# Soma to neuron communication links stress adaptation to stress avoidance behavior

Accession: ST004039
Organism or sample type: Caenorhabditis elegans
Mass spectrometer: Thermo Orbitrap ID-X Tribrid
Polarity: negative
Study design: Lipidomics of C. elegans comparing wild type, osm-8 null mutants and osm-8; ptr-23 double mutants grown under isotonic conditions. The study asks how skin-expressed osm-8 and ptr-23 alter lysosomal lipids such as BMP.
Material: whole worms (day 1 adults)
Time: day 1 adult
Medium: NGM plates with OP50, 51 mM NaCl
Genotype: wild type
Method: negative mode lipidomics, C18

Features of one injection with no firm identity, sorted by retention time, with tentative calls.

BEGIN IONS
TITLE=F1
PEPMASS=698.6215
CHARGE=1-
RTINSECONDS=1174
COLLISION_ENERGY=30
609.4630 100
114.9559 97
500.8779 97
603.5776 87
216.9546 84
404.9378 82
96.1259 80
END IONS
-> Likely inorganic or metal-containing ion.

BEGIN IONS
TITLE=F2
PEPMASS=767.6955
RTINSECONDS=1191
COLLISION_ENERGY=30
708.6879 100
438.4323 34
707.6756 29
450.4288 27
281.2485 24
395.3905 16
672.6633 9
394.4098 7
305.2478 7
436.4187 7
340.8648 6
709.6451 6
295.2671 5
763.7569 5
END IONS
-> The ion is C47H92NO6-. The selected precursor is its M+1 isotope peak.

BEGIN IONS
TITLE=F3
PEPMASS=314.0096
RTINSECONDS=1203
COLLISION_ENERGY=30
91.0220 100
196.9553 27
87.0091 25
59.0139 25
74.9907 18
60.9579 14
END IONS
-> Candidate ion formulas, none certain: C13H7F3NO3S- (score 0.24, explains 73%). The spectrum may be mixed.

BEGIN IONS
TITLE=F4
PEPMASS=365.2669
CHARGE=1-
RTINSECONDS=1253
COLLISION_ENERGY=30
283.2644 100 C18H35O2- (loss of C2H3NaO2)
333.8831 15
158.4784 14
89.5804 14
365.2693 13 precursor
172.6531 13
116.5112 12
END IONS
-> Tentative composition C20H38NaO4-. This ion alone may not settle the call.

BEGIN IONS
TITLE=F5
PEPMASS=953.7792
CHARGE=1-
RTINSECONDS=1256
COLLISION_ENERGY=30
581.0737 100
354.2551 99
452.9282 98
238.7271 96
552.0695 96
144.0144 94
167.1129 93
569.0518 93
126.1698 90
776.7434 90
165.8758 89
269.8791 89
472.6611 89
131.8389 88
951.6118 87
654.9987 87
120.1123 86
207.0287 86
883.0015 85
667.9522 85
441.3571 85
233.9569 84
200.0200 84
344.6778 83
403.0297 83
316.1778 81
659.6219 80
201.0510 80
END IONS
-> Tentative composition C60H105O8-. Some main peaks are unassigned, so the spectrum may be mixed.

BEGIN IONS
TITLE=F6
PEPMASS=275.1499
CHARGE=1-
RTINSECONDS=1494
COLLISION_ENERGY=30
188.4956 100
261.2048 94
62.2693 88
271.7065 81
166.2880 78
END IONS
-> Tentative composition C13H23O6-. This ion alone may not settle the call. Some main peaks are unassigned, so the spectrum may be mixed. The spectrum may be mixed.

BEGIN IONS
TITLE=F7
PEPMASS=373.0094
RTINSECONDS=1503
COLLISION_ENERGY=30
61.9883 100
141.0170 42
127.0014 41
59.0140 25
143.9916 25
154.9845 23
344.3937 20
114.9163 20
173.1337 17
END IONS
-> Unassigned. The spectrum may be mixed.

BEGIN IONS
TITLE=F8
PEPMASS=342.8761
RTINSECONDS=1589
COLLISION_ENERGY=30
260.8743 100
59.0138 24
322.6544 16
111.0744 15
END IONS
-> Likely inorganic or metal-containing ion. The spectrum may be mixed.

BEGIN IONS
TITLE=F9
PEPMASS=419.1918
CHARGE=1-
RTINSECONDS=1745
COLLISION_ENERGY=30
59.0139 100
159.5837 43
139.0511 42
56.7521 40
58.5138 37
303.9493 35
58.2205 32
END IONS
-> Tentative composition C19H31O10-. This scan alone may not settle the call. Some main peaks are unassigned, so the spectrum may be mixed. The spectrum may be mixed.

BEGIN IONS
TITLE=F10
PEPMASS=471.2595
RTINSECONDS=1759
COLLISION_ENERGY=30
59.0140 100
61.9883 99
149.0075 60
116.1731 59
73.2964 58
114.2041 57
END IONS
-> Tentative composition C24H39O9-. This ion alone may not settle the call. Some main peaks are unassigned, so the spectrum may be mixed. The spectrum may be mixed.

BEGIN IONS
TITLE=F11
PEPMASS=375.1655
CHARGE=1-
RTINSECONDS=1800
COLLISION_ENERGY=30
59.0138 100 C2H3O2-
217.0035 46
87.0085 21 C3H3O3-
244.4225 19
137.7724 18
69.5945 17
71.6070 15
END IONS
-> Tentative composition C17H27O9-. The spectrum may be mixed.
